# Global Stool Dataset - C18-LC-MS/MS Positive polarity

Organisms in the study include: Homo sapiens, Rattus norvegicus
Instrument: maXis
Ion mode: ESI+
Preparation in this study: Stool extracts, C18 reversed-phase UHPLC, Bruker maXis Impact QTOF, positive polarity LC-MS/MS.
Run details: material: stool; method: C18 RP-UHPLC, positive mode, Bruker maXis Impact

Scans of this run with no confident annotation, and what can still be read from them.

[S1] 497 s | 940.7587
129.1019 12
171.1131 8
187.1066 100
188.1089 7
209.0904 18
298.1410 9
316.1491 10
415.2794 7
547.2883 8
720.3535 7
Small ions: 171.1131 C8H15N2O2+, 129.1019 C6H13N2O+.

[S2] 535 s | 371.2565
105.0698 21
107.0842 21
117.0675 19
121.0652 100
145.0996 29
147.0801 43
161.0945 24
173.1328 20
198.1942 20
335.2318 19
The ion is C24H35O3+. A better scan would help confirm this.

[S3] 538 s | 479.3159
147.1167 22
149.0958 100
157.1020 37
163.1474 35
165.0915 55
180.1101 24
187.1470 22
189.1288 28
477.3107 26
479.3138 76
Tentative composition C31H43O4+. Much of the strong signal is not assigned to this ion.

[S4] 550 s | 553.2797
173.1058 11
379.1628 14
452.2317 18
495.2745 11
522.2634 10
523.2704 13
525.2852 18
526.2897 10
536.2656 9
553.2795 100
Losses from the precursor: CO to 525.2852.

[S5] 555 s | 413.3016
109.1023 74
121.1049 75
145.0658 74
147.1203 69
159.1168 71 C12H15+
161.1311 91
189.1263 79 C13H17O+
215.1794 73 C16H23+ loss of C6H18N2O5
253.1989 72
394.3144 100
Tentative composition C22H41N2O5+. Another ion of the same compound would help confirm this. Confidence 0.66.

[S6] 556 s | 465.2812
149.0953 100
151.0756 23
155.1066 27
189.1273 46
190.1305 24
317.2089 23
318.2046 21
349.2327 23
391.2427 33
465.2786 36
Small ions: 155.1066 C9H15O2+, 151.0756 C9H11O2+, 149.0953 C10H13O+.

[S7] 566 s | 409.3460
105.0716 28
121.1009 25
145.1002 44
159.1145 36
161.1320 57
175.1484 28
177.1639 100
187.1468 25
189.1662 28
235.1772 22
Tentative composition C29H45O+.

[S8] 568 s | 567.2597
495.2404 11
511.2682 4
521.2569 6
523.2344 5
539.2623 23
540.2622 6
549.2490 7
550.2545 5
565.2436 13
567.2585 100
Tentative composition C33H35N4O5+.

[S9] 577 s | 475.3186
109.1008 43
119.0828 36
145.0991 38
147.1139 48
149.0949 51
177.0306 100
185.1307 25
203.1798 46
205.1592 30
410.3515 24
Small ions: 109.1008 C8H13+.

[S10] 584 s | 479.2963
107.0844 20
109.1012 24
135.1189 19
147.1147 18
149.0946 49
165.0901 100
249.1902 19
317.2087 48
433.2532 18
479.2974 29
Losses from the precursor: C2H6O to 433.2532. Small ions: 109.1012 C8H13+.

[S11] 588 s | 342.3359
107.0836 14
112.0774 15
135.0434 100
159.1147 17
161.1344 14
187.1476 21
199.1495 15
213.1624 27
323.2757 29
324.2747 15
No confident match or formula.

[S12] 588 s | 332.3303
91.0543 37 C7H7+
92.0591 14
93.0710 11
121.0986 10
133.1065 11
135.1168 19 C10H15+ loss of C13H27N
137.0576 15
240.2682 93 C16H34N+ loss of C7H8
241.2723 28
332.3303 100 C23H42N+ (precursor)
[M]+ of C23H42N; a weak lead is Benzyl-dimethyl-tetradecylammonium, CCCCCCCCCCCCCC[N+](C)(C)Cc1ccccc1 or something close to it. Confidence 0.56.
Possible structures (probability): 0.56 Benzyl-dimethyl-tetradecylammonium, CCCCCCCCCCCCCC[N+](C)(C)Cc1ccccc1 as [M]+ | 0.06 Piptamine(antibiotic), CCCCCCCCCCCCCCCN(C)Cc1ccccc1 as [M+H]+ | 0.04 N-benzylhexadecan-1-amine, CCCCCCCCCCCCCCCCNCc1ccccc1 as [M+H]+ | 0.34 other

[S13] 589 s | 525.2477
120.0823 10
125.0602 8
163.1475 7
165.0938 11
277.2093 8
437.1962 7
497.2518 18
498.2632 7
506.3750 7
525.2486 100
Losses from the precursor: CO to 497.2518. Small ions: 163.1475 C12H19+.

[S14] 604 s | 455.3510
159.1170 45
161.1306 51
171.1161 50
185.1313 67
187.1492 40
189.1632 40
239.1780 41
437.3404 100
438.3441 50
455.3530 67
The ion is C30H47O3+.

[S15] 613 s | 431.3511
134.0263 13
151.0756 100 C9H11O2+
152.0795 16
161.1323 10 C12H17+
177.0903 11 C11H13O2+
191.1054 54 C12H15O2+
205.1218 20 C13H17O2+
253.1944 14
271.2073 13
289.2156 11 C19H29O2+ loss of C9H18O
Tentative composition C28H47O3+. Confidence 0.82.
Possible structures for C28H46O3 [M+H]+ (probability): 0.13 Cc1c(O)cc2c(c1C)OC(C)(CCCC(C)CCCC(C)CCCC(C)C=O)CC2 (in silico) | 0.04 Cc1c(O)cc2c(c1C)OC(C)(CCCC(C)CCCC(C)CCC1OC1(C)C)CC2 (in silico) | 0.83 other
